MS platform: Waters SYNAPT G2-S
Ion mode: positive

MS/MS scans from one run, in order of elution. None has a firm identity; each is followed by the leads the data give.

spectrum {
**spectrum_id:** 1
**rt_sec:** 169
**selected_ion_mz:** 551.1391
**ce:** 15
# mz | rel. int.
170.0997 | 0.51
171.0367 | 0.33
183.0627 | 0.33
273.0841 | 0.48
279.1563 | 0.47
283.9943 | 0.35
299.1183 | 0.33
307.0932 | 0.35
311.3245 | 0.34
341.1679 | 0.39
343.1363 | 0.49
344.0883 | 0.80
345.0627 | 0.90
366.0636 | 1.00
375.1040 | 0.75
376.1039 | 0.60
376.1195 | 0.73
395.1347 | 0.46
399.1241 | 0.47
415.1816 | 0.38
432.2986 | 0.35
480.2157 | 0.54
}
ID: The ion is C25H27O14+. A better scan would help confirm this.

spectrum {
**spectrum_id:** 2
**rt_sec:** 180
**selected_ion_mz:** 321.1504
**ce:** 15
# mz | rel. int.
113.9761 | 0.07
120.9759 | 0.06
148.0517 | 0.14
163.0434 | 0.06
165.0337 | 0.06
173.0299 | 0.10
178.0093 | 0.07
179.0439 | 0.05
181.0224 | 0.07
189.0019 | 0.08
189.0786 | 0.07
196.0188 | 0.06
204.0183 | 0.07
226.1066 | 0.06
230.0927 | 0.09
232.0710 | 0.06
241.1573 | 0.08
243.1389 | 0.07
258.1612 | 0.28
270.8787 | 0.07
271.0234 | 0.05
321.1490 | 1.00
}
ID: Unassigned.

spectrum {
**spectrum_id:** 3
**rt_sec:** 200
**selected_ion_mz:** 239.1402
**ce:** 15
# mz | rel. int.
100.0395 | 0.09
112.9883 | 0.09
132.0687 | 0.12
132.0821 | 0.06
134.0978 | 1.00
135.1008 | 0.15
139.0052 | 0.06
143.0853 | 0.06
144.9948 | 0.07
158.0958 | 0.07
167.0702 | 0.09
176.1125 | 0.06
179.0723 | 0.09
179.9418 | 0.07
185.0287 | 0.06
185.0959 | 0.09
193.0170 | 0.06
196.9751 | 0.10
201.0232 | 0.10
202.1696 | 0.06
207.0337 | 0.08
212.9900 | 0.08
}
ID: Ion C12H19N2O3+, likely [M+H]+ of C12H18N2O3; structure open. Likely class: Carboxylic acids and derivatives. A better scan would help confirm this. (p = 0.90).
Fragment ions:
- m/z 167.0702 C9H11O3+ loss of C3H8N2
- m/z 158.0958 C11H12N+ loss of CH7NO3
- m/z 143.0853 C11H11+ loss of CH8N2O3
- m/z 134.0978 C9H12N+
- m/z 132.0821 C9H10N+
- m/z 100.0395 C4H6NO2+
Possible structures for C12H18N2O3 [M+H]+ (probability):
- CC(=O)NC(CCCCn1cccc1)C(=O)O (in silico) (19%)
- something else (81%)

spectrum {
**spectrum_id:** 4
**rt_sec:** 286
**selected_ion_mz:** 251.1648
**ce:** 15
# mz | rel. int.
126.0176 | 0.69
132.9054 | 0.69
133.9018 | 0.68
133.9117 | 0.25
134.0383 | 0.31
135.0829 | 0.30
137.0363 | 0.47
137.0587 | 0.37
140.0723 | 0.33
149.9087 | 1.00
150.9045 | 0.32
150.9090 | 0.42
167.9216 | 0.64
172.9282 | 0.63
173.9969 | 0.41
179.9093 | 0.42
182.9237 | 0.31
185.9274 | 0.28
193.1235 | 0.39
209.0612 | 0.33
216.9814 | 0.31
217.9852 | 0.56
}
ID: Ion formula probably C15H23O3+. A better scan would help confirm this. Much of the strong signal is not assigned to this ion. The spectrum may be mixed.

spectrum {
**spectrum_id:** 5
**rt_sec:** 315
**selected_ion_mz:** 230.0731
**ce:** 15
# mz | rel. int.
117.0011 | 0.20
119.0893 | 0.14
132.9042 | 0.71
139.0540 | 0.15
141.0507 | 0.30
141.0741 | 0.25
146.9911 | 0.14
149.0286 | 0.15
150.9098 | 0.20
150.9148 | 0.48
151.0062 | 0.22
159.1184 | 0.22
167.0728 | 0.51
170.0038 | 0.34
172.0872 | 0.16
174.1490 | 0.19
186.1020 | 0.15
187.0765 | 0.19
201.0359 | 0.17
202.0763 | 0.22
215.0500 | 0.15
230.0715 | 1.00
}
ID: Ion formula probably C14H13ClN+. The call may need more than this one scan. Much of the strong signal is not assigned to this ion.

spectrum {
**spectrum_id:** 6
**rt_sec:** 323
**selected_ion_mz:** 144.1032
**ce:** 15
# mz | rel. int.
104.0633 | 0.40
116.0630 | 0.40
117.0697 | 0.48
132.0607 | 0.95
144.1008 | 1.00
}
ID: Ion formula probably C7H14NO2+. A better scan would help confirm this. Much of the strong signal is not assigned to this ion. The spectrum may be mixed.

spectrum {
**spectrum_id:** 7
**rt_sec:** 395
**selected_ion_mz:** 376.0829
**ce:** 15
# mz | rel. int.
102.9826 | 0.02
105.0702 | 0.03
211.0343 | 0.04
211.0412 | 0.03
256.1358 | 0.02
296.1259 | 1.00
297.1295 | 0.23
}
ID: Ion formula probably C16H19NNaO6S+. Another ion of the same compound would help confirm this. (p = 0.62).
Fragment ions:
- m/z 296.1259 C16H19NNaO3+ loss of SO3

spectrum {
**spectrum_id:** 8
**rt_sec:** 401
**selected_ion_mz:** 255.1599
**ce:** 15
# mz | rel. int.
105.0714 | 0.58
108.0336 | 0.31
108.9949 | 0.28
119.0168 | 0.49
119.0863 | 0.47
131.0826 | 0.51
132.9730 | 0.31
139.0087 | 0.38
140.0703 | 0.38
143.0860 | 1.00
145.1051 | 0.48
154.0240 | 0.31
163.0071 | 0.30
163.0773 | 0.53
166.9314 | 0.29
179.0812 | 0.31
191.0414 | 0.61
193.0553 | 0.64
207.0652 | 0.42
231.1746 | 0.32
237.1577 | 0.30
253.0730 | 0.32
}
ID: Ion formula probably C14H23O4+. A better scan would help confirm this. Much of the strong signal is not assigned to this ion.

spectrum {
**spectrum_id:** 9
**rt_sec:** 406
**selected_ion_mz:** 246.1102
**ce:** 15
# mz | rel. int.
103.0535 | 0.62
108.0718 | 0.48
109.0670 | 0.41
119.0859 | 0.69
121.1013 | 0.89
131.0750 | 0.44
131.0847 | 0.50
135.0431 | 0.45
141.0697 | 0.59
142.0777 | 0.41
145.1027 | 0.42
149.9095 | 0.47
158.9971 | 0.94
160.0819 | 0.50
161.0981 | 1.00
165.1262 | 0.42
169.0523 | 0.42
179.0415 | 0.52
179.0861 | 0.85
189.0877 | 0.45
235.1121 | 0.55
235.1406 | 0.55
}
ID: Ion formula probably C12H17NNaO3+. Another ion of the same compound would help confirm this. Much of the strong signal is not assigned to this ion.

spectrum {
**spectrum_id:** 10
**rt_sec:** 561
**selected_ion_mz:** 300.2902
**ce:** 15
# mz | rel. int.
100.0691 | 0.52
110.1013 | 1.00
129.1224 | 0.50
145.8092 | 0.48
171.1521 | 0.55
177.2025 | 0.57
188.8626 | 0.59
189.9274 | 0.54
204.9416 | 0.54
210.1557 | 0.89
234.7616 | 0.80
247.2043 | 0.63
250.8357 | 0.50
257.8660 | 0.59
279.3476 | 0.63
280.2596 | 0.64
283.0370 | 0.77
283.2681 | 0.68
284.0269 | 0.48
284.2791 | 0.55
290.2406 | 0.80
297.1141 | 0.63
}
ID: Ion formula probably C18H38NO2+. Much of the strong signal is not assigned to this ion.

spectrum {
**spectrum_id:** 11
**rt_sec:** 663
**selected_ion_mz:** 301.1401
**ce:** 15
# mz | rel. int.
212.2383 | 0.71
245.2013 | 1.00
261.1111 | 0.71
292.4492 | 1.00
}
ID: Ion formula probably C16H22NaO4+. Much of the strong signal is not assigned to this ion. The spectrum may be mixed.

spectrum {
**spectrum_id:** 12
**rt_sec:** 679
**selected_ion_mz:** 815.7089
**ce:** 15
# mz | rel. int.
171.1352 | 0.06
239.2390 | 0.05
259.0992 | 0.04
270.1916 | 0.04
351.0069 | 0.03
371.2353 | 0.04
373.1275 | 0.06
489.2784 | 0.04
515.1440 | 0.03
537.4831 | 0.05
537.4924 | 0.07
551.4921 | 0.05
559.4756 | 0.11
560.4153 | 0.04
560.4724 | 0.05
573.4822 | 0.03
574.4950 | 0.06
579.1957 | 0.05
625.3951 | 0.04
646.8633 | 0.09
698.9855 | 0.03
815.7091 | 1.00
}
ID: Ion formula probably C50H96NaO6+. The call may need more than this one scan.

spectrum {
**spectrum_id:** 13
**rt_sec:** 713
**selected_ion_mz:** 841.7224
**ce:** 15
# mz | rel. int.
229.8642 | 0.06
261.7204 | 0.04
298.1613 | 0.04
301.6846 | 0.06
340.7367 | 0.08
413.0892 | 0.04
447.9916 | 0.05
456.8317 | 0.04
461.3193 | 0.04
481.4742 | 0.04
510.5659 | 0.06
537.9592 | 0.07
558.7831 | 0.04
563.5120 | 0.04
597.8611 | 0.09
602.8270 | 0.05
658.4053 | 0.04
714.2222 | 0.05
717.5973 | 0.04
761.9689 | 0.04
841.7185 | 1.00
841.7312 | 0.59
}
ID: Ion formula probably C52H98NaO6+. Another ion of the same compound would help confirm this.

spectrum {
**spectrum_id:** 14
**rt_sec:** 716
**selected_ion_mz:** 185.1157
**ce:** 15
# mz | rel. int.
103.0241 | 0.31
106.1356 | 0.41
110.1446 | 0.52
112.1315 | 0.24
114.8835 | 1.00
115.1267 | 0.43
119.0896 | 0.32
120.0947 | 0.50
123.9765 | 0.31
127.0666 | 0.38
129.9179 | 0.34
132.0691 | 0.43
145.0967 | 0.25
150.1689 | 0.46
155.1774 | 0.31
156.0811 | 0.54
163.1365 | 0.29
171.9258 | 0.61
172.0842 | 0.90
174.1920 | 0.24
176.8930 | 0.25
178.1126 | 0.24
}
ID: Low-mass fragments fit 145.0967 C6H13N2O2+. The spectrum may be mixed.

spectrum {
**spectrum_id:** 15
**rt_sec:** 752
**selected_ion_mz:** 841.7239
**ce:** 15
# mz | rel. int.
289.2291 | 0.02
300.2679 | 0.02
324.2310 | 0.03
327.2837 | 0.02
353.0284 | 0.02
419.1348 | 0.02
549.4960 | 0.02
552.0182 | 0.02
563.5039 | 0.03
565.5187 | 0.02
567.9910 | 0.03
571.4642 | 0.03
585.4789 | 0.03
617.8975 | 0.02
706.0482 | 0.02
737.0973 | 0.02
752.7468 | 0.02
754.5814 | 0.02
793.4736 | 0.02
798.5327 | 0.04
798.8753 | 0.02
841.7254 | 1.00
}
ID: Ion formula probably C52H98NaO6+. Another ion of the same compound would help confirm this.

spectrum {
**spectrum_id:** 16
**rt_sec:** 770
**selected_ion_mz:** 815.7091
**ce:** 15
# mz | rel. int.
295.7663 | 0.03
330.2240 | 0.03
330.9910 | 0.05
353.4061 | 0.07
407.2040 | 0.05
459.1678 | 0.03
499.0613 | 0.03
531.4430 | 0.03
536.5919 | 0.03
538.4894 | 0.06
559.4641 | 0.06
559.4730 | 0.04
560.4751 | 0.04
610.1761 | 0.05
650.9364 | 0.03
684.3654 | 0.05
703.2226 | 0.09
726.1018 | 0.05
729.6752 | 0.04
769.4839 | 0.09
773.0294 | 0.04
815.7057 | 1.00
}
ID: The ion is C50H96NaO6+. Another ion of the same compound would help confirm this.
